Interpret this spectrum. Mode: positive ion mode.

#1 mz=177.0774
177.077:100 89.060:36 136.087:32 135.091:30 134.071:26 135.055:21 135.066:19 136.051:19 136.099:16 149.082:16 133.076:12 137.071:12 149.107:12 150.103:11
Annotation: Tentative composition C8H9N4O+. Retention 11.7 min.

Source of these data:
Mass spectrometer: Q Exactive
Sample: run type: standard; material: Sigma chemical standard mixture; method: C18 reversed-phase UHPLC, Q Exactive, LC-MS/MS
Dataset: ONR - Primary - Standards
